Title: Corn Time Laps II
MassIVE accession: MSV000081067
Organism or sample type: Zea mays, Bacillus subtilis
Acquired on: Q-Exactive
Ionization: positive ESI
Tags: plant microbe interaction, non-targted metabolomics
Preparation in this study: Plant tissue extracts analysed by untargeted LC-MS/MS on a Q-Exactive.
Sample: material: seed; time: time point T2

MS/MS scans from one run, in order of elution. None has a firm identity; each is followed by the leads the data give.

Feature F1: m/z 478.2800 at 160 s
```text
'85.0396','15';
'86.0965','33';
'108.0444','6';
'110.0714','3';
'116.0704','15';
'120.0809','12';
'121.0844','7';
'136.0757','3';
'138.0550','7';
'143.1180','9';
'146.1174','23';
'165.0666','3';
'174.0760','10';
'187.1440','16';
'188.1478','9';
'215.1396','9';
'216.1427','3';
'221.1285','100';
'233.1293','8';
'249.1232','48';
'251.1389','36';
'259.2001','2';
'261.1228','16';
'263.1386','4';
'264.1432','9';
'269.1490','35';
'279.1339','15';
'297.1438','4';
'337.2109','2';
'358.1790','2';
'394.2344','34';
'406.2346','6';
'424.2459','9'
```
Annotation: Small ions: 120.0809 C8H10N+, 116.0704 C5H10NO2+, 86.0965 C5H12N+, 85.0396 C3H5N2O+. No confident formula. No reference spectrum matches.

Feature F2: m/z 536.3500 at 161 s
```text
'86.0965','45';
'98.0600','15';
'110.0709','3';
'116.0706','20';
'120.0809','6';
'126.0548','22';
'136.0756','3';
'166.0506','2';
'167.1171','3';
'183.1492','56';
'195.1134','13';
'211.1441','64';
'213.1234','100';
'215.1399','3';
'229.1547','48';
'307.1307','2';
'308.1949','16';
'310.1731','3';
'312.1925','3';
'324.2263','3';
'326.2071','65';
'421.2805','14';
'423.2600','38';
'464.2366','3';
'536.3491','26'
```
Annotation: Small ions: 120.0809 C8H10N+, 116.0706 C5H10NO2+, 86.0965 C5H12N+. No confident formula. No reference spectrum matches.

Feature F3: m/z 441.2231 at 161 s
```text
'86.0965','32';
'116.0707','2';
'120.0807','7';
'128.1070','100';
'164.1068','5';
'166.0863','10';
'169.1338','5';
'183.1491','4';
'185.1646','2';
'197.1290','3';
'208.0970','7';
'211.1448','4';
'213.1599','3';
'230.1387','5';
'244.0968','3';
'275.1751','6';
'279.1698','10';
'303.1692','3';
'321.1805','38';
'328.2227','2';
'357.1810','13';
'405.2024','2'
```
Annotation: Ion C21H33N2O8+, likely [M+H]+ of C21H32N2O8; structure open. (p = 0.90).
Fragment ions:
  357.1810 C20H25N2O4+ (loss of CH8O4)
  321.1805 C17H25N2O4+
  279.1698 C15H23N2O3+
  275.1751 C16H23N2O2+
  230.1387 C11H20NO4+
  211.1448 C11H19N2O2+
  208.0970 C11H14NO3+
  169.1338 C9H17N2O+
  166.0863 C9H12NO2+
  164.1068 C10H14NO+
  128.1070 C7H14NO+
  120.0807 C8H10N+
  86.0965 C5H12N+
Candidates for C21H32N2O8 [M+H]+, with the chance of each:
  11% CC(C)CC(NC1OC(CO)C(O)C(O)C1O)C(=O)NC(Cc1ccccc1)C(=O)O (in silico)
  89% none of these

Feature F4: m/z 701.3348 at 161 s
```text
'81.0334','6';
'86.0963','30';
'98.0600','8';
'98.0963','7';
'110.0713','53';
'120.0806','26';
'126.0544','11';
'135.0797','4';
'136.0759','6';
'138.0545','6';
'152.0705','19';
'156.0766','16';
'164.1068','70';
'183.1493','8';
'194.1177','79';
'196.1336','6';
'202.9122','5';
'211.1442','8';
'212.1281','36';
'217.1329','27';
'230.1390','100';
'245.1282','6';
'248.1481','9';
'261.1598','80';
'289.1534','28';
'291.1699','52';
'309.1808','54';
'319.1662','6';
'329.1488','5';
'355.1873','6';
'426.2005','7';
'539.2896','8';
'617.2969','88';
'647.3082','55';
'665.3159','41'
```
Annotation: Mass differences fit 2 H2O to 665.3159. Small ions: 120.0806 C8H10N+, 98.0963 C6H12N+, 86.0963 C5H12N+. No confident formula. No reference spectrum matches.

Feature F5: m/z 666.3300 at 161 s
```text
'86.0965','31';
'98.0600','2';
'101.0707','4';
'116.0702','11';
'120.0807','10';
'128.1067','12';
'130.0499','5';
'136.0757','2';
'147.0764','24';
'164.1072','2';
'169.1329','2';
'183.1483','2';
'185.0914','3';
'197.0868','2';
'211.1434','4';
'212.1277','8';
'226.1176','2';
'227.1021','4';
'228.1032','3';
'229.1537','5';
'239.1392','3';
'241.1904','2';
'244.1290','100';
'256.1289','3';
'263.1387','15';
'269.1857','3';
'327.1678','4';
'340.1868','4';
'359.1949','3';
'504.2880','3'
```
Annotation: Ion C31H48N5O11+, likely [M+H]+ of C31H47N5O11; structure open. This scan alone may not settle the call. (p = 0.71).
Fragment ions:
  263.1387 C14H19N2O3+
  244.1290 C10H18N3O4+
  229.1537 C11H21N2O3+
  227.1021 C10H15N2O4+
  212.1277 C11H18NO3+
  147.0764 C5H11N2O3+
  130.0499 C5H8NO3+
  128.1067 C7H14NO+
  120.0807 C8H10N+
  116.0702 C5H10NO2+
  101.0707 C4H9N2O+
  86.0965 C5H12N+

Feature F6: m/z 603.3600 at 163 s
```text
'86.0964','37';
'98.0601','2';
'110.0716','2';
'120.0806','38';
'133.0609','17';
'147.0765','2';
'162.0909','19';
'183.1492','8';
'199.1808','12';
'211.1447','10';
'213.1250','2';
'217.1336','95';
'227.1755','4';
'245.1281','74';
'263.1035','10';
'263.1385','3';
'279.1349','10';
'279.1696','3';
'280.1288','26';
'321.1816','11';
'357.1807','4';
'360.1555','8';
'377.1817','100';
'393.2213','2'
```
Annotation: Best ion formula, uncertain: C31H48N5O7+. What was isolated is the M+1 isotope of that ion. (p = 0.61)

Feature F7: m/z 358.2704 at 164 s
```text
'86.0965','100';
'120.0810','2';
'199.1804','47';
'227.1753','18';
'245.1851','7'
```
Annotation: Ion C18H36N3O4+, likely [M+H]+ of C18H35N3O4; structure open. (p = 0.98).
Fragment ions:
  245.1851 C12H25N2O3+
  227.1753 C12H23N2O2+
  199.1804 C11H23N2O+
  86.0965 C5H12N+
Candidates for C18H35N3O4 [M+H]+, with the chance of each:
  15% Leu-leu-leu, CC(C)CC(N)C(=O)NC(CC(C)C)C(=O)NC(CC(C)C)C(=O)O
  4% Ile-Ile-Ile, CCC(C)C(N)C(=O)NC(C(=O)NC(C(=O)O)C(C)CC)C(C)CC
  81% none of these

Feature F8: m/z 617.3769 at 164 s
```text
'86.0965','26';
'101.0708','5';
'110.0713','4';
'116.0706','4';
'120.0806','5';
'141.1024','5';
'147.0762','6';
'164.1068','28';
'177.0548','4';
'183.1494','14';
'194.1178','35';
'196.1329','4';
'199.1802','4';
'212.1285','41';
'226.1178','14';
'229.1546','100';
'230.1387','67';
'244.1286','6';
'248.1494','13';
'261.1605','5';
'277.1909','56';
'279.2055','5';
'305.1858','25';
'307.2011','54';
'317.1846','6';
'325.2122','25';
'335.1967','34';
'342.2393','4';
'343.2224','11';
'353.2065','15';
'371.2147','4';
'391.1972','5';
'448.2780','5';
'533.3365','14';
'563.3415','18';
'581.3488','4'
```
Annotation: Small ions: 147.0762 C5H11N2O3+, 120.0806 C8H10N+, 86.0965 C5H12N+. No confident formula. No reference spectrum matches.
